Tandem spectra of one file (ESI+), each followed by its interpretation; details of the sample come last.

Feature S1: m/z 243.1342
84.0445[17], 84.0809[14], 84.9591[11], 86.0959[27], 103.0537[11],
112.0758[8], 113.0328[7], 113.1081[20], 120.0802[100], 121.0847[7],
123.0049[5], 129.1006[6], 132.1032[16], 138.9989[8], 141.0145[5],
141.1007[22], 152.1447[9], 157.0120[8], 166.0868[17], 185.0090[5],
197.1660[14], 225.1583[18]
The ion is C11H19N2O4+. A better scan would help confirm this. Confidence 0.97. Elutes at 0.7 min.
Peak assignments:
84.0445 C4H6NO+ (C7H13NO3 lost)
84.0809 C5H10N+ (C6H9NO4 lost)
86.0959 C5H12N+ (C6H7NO4 lost)
103.0537 C8H7+ (C3H12N2O4 lost)
112.0758 C6H10NO+ (C5H9NO3 lost)
113.1081 C6H13N2+ (C5H6O4 lost)
120.0802 C8H10N+ (C3H9NO4 lost)
166.0868 C9H12NO2+ (C2H7NO2 lost)

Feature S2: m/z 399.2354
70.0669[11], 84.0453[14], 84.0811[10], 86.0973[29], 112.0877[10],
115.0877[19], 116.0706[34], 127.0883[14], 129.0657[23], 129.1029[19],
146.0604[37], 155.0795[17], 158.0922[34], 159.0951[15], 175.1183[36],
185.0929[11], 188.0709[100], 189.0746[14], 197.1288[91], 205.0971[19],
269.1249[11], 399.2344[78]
Likely Pyroglutamylisoleucylarginine, CCC(C)C(NC(=O)C1CCC(=O)N1)C(=O)NC(CCCN=C(N)N)C(=O)O or a close isomer (C17H30N6O5, [M+H]+). Confidence 0.76. Elutes at 0.9 min.
Possible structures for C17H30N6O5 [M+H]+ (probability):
0.08 CC(C)CC(NC(=O)C1CCC(=O)N1)C(=O)NC(CCCN=C(N)N)C(=O)O
0.04 Pyroglutamylisoleucylarginine, CCC(C)C(NC(=O)C1CCC(=O)N1)C(=O)NC(CCCN=C(N)N)C(=O)O
0.88 not listed
Peak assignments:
84.0453 C4H6NO+
84.0811 C5H10N+
86.0973 C5H12N+
112.0877 C5H10N3+
116.0706 C5H10NO2+
129.0657 C5H9N2O2+
129.1029 C6H13N2O+
146.0604 C9H8NO+
155.0795 C5H9N5O+•
158.0922 C6H12N3O2+
175.1183 C6H15N4O2+
185.0929 C8H13N2O3+
188.0709 C11H10NO2+
197.1288 C10H17N2O2+
205.0971 C11H13N2O2+ (C6H18N4O3 lost)
269.1249 C11H17N4O4+ (C6H14N2O lost)
399.2344 C17H31N6O5+ precursor

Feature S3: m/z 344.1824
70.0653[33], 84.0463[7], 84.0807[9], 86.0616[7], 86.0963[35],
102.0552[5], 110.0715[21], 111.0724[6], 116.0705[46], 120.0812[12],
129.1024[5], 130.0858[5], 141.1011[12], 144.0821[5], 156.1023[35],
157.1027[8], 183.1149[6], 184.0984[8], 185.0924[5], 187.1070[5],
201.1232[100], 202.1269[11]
[M+H]+ of C15H25N3O6; a weak lead is Asp-Ile-Pro, CCC(C)C(NC(=O)C(N)CC(=O)O)C(=O)N1CCCC1C(=O)O or something close to it. Class: Carboxylic acids and derivatives. Confidence 0.51. Elutes at 1.7 min.
Possible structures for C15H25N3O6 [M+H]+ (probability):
0.38 Asp-Ile-Pro, CCC(C)C(NC(=O)C(N)CC(=O)O)C(=O)N1CCCC1C(=O)O
0.04 Asp-Leu-Pro, CC(C)CC(NC(=O)C(N)CC(=O)O)C(=O)N1CCCC1C(=O)O
0.58 not listed
Peak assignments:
70.0653 C4H8N+
84.0807 C5H10N+
86.0963 C5H12N+
102.0552 C4H8NO2+
110.0715 C5H8N3+
116.0705 C5H10NO2+
120.0812 C8H10N+
129.1024 C6H13N2O+
130.0858 C6H12NO2+
156.1023 C8H14NO2+ (C7H12N2O4 lost)
185.0924 C8H13N2O3+ (C7H13NO3 lost)
187.1070 C8H15N2O3+ (C7H11NO3 lost)
201.1232 C9H17N2O3+ (C6H9NO3 lost)

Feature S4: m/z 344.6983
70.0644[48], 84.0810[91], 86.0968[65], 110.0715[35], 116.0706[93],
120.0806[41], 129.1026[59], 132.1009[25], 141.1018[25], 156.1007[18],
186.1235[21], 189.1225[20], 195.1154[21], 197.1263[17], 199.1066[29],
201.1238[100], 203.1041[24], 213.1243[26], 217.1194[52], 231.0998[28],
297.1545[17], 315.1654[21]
Low-mass fragments fit 141.1018 C7H13N2O+, 129.1026 C6H13N2O+, 120.0806 C8H10N+, 116.0706 C5H10NO2+, 110.0715 C5H8N3+, 86.0968 C5H12N+, 84.0810 C5H10N+. Commonly read as 120.0806 (phenylalanine immonium), 110.0715 (histidine immonium), 86.0968 (leucine or isoleucine immonium), though other structures fit. Formula: undetermined. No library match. Elutes at 2.3 min.

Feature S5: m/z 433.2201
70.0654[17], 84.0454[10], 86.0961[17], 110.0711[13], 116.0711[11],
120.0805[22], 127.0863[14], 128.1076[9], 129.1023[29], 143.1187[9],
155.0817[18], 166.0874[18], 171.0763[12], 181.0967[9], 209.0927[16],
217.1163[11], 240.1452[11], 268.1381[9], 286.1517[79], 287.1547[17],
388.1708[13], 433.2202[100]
Best ion formula, uncertain: C20H29N6O5+. Confidence 0.58. Elutes at 2.4 min.
Peak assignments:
70.0654 C4H8N+
84.0454 C4H6NO+
86.0961 C5H12N+
110.0711 C5H8N3+
116.0711 C5H10NO2+
120.0805 C8H10N+
127.0863 C6H11N2O+
128.1076 C7H14NO+
129.1023 C6H13N2O+
143.1187 C7H15N2O+
155.0817 C7H11N2O2+
171.0763 C7H11N2O3+
181.0967 C9H13N2O2+
209.0927 C10H13N2O3+
240.1452 C10H18N5O2+ (C10H11NO3 lost)
286.1517 C11H20N5O4+ (C9H9NO lost)
433.2202 C20H29N6O5+ precursor

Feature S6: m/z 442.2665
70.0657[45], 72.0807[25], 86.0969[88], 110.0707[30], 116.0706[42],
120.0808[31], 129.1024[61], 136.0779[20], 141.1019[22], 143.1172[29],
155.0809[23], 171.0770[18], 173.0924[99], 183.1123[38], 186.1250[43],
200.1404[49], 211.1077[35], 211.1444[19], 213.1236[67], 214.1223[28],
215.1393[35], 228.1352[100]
Best ion formula, uncertain: C20H36N5O6+. Confidence 0.54. Elutes at 2.7 min.
Peak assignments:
70.0657 C4H8N+
72.0807 C4H10N+
86.0969 C5H12N+
110.0707 C5H8N3+
116.0706 C5H10NO2+
120.0808 C8H10N+
129.1024 C6H13N2O+
141.1019 C7H13N2O+
143.1172 C7H15N2O+
155.0809 C7H11N2O2+
171.0770 C7H11N2O3+
173.0924 C7H13N2O3+
183.1123 C9H15N2O2+
211.1077 C10H15N2O3+
211.1444 C11H19N2O2+
213.1236 C10H17N2O3+
214.1223 C14H16NO+
215.1393 C10H19N2O3+
228.1352 C10H18N3O3+

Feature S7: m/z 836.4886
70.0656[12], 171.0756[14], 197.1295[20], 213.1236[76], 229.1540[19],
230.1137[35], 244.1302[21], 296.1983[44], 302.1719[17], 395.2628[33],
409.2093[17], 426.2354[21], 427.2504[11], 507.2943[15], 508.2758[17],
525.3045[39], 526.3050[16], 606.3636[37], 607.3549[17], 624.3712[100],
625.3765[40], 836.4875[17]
Low-mass fragments fit 70.0656 C4H8N+. Formula: undetermined. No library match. Elutes at 2.9 min.

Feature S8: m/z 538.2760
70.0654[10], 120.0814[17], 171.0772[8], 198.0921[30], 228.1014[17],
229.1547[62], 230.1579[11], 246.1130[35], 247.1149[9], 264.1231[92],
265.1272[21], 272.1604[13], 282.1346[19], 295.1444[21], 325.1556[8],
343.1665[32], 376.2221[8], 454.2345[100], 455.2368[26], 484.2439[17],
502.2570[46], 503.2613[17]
Best ion formula, uncertain: C26H40N3O9+. Confidence 0.57. Elutes at 3.0 min.
Possible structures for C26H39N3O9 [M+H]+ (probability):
0.06 CC(C)CC(NC(=O)C1CCCN1C(=O)C(Cc1ccccc1)NCC(=O)C(O)C(O)C(O)CO)C(=O)O (in silico)
0.06 CCC(C)C(NC(=O)C1CCCN1C(=O)C(Cc1ccccc1)NCC(=O)C(O)C(O)C(O)CO)C(=O)O (in silico)
0.88 not listed
Peak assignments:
70.0654 C4H8N+
120.0814 C8H10N+
171.0772 C7H11N2O3+
198.0921 C13H12NO+
228.1014 C14H14NO2+
229.1547 C11H21N2O3+
246.1130 C14H16NO3+
264.1231 C14H18NO4+
272.1604 C12H22N3O4+
282.1346 C14H20NO5+
295.1444 C18H19N2O2+
343.1665 C19H23N2O4+ (C7H17NO5 lost)
376.2221 C20H30N3O4+ (C6H10O5 lost)
454.2345 C25H32N3O5+ (CH8O4 lost)
484.2439 C26H34N3O6+ (3 H2O lost)

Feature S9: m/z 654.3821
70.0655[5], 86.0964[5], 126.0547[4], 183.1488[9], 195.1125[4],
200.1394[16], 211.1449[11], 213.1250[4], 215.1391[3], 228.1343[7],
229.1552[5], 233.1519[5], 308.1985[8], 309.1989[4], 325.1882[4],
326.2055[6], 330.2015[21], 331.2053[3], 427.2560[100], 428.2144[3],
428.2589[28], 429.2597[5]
[M+H]+ of C30H51N7O9; a weak lead is CCC(C)C(NC(=O)C(N)CC(N)=O)C(=O)N1CCCC1C(=O)N1CCCC1C(=O)NC(CC(C)C)C(=O)NC(C(=O)O)C(C)O or something close to it. Class: Polypeptides. Confidence 0.52. Elutes at 3.0 min.
Possible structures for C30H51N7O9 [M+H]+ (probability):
0.37 CCC(C)C(NC(=O)C(N)CC(N)=O)C(=O)N1CCCC1C(=O)N1CCCC1C(=O)NC(CC(C)C)C(=O)NC(C(=O)O)C(C)O
0.06 CC(C)CC(NC(=O)C1CCCN1C(=O)C1CCCN1C(=O)C(CC(C)C)NC(=O)C(N)CC(N)=O)C(=O)NC(C(=O)O)C(C)O
0.57 not listed
Peak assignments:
70.0655 C4H8N+
86.0964 C5H12N+
183.1488 C10H19N2O+
195.1125 C10H15N2O2+
200.1394 C9H18N3O2+
211.1449 C11H19N2O2+
228.1343 C10H18N3O3+
229.1552 C11H21N2O3+
233.1519 C11H17N6+
427.2560 C20H35N4O6+

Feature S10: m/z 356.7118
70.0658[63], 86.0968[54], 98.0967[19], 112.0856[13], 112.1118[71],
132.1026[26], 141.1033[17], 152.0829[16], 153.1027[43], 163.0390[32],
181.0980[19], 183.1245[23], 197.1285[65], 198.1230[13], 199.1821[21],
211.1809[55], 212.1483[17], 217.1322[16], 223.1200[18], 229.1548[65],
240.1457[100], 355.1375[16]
Low-mass fragments fit 153.1027 C8H13N2O+, 112.1118 C7H14N+, 98.0967 C6H12N+, 86.0968 C5H12N+. Commonly read as 86.0968 (leucine or isoleucine immonium), though other structures fit. Formula: undetermined. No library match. Elutes at 3.1 min.

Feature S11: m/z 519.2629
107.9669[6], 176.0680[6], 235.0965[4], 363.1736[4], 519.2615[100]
Best ion formula, uncertain: C32H36N2NaO3+. Confidence 0.51. Elutes at 6.1 min.
Peak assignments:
176.0680 C8H11NNaO2+
235.0965 C14H14NNaO+•
363.1736 C27H23O+ (C5H13N2NaO2 lost)
519.2615 C32H36N2NaO3+ precursor

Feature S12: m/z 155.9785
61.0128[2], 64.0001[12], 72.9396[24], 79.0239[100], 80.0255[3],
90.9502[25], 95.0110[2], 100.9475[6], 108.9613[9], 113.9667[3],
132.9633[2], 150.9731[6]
Reads as inorganic or metal-containing ion. Confidence 0.80. Elutes at 10.0 min.

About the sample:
Organism or sample type: Bacteroides vulgatus
Mass spectrometer: impact HD
Strain: ATCC 8482
Extract: methanol-water (1:1)
Time: 48 h
Treatment: reference chemical compound mix
Medium: diluted BHI
Setting: anaerobic
Material: bacterial culture
Title: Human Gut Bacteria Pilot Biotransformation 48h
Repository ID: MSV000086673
